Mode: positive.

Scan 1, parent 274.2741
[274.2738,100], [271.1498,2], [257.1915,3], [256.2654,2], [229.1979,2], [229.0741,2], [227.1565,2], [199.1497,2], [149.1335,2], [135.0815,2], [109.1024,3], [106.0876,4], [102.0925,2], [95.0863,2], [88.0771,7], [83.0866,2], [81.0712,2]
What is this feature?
Ion formula probably C16H36NO2+. Eluted at 5.2 min.

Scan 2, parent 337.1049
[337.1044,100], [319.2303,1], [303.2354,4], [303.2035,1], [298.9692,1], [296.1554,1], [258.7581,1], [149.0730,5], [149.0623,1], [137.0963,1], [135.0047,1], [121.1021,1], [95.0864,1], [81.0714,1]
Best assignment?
Ion formula probably C18H18NaO5+. This scan alone may not settle the call. Eluted at 5.1 min.

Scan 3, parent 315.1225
[315.1249,4] precursor, [150.0651,12], [149.0597,100] C9H9O2+, [123.1181,2], [105.0338,17] C7H5O+, [95.0869,2]
Best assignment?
Likely Diethylene glycol dibenzoate, O=C(OCCOCCOC(=O)c1ccccc1)c1ccccc1 or a close isomer (C18H18O5, [M+H]+). Eluted at 5.0 min.
Structure candidates for C18H18O5 [M+H]+, most likely first: 42% Diethylene glycol dibenzoate, O=C(OCCOCCOC(=O)c1ccccc1)c1ccccc1; 58% none of these

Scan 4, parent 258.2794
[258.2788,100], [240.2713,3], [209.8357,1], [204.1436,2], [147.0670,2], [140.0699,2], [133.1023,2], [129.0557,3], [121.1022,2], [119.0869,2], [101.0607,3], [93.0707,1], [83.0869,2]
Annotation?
Ion formula C16H36NO+; adduct and structure open. This scan alone may not settle the call. Eluted at 5.2 min.

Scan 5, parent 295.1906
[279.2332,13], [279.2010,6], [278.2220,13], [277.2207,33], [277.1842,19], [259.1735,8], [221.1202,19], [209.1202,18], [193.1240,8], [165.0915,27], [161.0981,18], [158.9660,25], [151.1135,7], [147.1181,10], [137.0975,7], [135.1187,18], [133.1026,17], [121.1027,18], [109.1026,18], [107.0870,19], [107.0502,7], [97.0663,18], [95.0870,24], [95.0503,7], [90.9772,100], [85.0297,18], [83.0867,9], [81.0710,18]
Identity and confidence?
Ion formula probably C17H27O4+. Much of the strong signal is not assigned to this ion. Eluted at 5.1 min.

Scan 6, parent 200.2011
[200.2009,100] precursor, [169.1489,1], [158.9636,1], [158.1580,1], [155.9770,1], [153.9570,1], [146.9632,4], [145.1019,1], [137.0970,1], [135.9467,1], [128.9523,4], [128.1451,3], [116.1081,2] C6H14NO+ loss of C6H12, [114.0558,2], [109.1024,1], [107.0874,1], [103.0963,1], [102.0917,8] C5H12NO+ loss of C7H14, [100.0772,4], [100.0715,1], [97.1023,2] C7H13+, [97.0661,1], [95.0868,1], [90.9782,1], [88.9696,1], [88.0762,11] C4H10NO+, [83.0869,4], [81.0711,1]
Best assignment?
[M+H]+ of C12H25NO; a weak lead is Dodecanamide, CCCCCCCCCCCC(N)=O or something close to it. This scan alone may not settle the call. Eluted at 5.1 min.
Structure candidates for C12H25NO [M+H]+, most likely first: 70% Dodecanamide, CCCCCCCCCCCC(N)=O; 30% none of these

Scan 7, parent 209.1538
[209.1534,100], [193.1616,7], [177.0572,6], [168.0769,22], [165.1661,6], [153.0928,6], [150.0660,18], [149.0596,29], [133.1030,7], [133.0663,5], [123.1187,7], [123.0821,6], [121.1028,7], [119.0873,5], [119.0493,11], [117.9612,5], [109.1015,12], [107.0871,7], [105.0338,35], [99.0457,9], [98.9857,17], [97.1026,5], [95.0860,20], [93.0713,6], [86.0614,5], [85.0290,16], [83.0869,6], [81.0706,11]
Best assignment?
Ion formula probably C13H21O2+. Eluted at 5.2 min.

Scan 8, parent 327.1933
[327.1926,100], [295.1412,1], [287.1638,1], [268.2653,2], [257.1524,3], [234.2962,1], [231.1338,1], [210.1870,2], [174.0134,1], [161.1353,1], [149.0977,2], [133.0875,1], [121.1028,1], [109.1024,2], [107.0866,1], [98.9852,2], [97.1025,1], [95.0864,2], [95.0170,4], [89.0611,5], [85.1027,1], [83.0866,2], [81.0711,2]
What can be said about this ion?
Ion formula C19H28NaO3+; adduct and structure open. Another ion of the same compound would help confirm this. Eluted at 5.2 min.

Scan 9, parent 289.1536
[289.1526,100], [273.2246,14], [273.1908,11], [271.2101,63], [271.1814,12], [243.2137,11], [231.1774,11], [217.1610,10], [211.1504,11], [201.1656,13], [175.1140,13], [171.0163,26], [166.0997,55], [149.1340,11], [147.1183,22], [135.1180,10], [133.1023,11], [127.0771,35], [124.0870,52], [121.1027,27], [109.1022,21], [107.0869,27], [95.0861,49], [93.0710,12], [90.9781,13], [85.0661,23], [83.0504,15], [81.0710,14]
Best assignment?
Ion formula probably C12H27NaO4P+. The call may need more than this one scan. Eluted at 5.2 min.

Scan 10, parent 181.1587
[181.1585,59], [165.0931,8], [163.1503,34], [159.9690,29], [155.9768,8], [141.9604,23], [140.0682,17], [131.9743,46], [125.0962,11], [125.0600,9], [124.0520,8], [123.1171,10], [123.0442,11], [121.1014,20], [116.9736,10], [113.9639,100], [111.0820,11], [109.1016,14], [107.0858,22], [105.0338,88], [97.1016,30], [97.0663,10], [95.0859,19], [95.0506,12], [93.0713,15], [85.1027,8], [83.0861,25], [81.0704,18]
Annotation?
Ion formula C12H21O+; adduct and structure open. Eluted at 5.2 min.

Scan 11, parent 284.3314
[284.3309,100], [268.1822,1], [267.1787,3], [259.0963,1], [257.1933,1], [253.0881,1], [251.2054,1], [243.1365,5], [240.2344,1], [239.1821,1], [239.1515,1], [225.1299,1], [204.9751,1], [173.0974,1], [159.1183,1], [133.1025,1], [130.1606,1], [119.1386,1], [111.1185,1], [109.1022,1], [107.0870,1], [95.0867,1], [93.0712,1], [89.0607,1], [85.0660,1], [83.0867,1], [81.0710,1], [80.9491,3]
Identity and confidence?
Ion formula probably C19H42N+. The call may need more than this one scan. Eluted at 5.2 min.

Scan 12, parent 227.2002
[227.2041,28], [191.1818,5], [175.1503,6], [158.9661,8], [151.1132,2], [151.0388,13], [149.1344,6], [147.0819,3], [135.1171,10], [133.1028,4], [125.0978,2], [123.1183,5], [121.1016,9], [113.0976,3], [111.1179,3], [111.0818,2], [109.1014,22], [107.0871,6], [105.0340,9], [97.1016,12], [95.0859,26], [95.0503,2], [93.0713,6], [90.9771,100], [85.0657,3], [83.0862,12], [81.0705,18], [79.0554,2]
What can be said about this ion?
Ion C14H27O2+, likely [M+H]+ of C14H26O2; structure open. Eluted at 5.1 min.

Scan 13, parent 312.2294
[267.1715,11] C12H28O4P+ loss of C2H7N, [211.1092,15] C8H20O4P+, [155.0467,21] C4H12O4P+, [98.9846,100] H4O4P+, [91.0557,3]
Identity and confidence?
Ion C14H35NO4P+, likely [M+NH4]+ of C14H31O4P; structure open. Eluted at 5.2 min.
Structure candidates for C14H31O4P [M+NH4]+, most likely first: 11% dibutyl hexyl phosphate, CCCCCCOP(=O)(OCCCC)OCCCC; 4% butyl ethyl octyl phosphate, CCCCCCCCOP(=O)(OCC)OCCCC; 85% none of these

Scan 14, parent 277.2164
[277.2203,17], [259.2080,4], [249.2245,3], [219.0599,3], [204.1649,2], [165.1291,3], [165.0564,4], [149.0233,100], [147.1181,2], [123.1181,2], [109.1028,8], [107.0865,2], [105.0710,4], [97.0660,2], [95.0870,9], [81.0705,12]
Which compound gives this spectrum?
Ion formula C18H29O2+; adduct and structure open. This scan alone may not settle the call. Much of the strong signal is not assigned to this ion. Eluted at 5.2 min.

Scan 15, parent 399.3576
[297.2979,24], [296.2945,100] C19H38NO+, [285.2646,2], [284.2582,22] C17H34NO2+, [281.2519,4], [172.1331,29] C9H18NO2+
What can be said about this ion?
Likely pendecamaine, CCCCCCCCCCCCCCCC(=O)NCCC[N+](C)(C)CC(=O)[O-] or a close isomer (C23H46N2O3, [M+H]+). Eluted at 5.2 min.
Structure candidates for C23H46N2O3 [M+H]+, most likely first: 80% pendecamaine, CCCCCCCCCCCCCCCC(=O)NCCC[N+](C)(C)CC(=O)[O-]; 20% none of these

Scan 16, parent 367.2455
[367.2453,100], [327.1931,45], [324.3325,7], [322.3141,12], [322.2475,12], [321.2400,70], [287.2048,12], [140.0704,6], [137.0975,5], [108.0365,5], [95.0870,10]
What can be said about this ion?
Likely bempedoic acid, CC(C)(CCCCCC(O)CCCCCC(C)(C)C(=O)O)C(=O)O or a close isomer (C19H36O5, [M+Na]+). Eluted at 5.1 min.

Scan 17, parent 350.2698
[311.1991,7], [310.1888,10], [309.1878,38], [306.2208,27] C19H30O3+•, [305.2109,100] C19H29O3+ loss of C2H7N, [289.2183,12], [287.2054,24], [243.1078,6], [241.1994,7], [201.1674,6], [145.1036,6], [86.0828,5]
Which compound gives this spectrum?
Ion formula probably C21H36NO3+. Eluted at 5.2 min.
Structure candidates for C21H32O3 [M+NH4]+, most likely first: 9% oxymetholone, CC12CC(=CO)C(=O)CC1CCC1C2CCC2(C)C1CCC2(C)O; 4% Alfaxalone, CC(=O)C1CCC2C3CCC4CC(O)CCC4(C)C3C(=O)CC12C; 87% none of these

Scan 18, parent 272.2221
[183.1777,5], [109.1016,7] C8H13+, [95.0870,8], [90.0555,100] C3H8NO2+, [85.1026,5], [83.0866,2], [81.0711,4]
Annotation?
Ion C15H30NO3+, likely [M+H]+ of C15H29NO3; structure open. This scan alone may not settle the call. Eluted at 5.1 min.
Structure candidates for C15H29NO3 [M+H]+, most likely first: 18% 2-(dodecanoylamino)propanoic acid, CCCCCCCCCCCC(=O)NC(C)C(=O)O; 10% 3-(dodecanoylamino)propanoic acid, CCCCCCCCCCCC(=O)NCCC(=O)O; 3% N-Dodecanoyl-N-methylglycine, CCCCCCCCCCCC(=O)N(C)CC(=O)O; 69% none of these

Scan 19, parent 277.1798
[277.1809,23] precursor, [261.1897,5], [259.2069,4], [259.1726,4], [249.2257,4], [230.9230,4], [222.2589,3], [222.1230,3], [221.1169,41] C13H17O3+ loss of C4H8, [219.1775,4], [219.1398,3], [219.0595,4], [203.1095,20], [166.0590,5], [165.0545,87] C9H9O3+, [149.0232,100] C8H5O3+, [147.0459,45], [137.1338,3], [123.1184,4], [119.0865,4] C9H11+, [109.1023,6], [107.0862,5] C8H11+, [105.0712,5], [95.0866,11] C7H11+, [91.0554,4], [83.0867,3], [81.0712,14], [80.9491,6]
Annotation?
Ion formula probably C17H25O3+. The call may need more than this one scan. Eluted at 5.1 min.

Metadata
Source given for the study: Homo sapiens
Acquired on: Q Exactive
Preparation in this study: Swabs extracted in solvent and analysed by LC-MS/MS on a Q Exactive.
Material: car surface swab
Study: MS Group 3 through 3
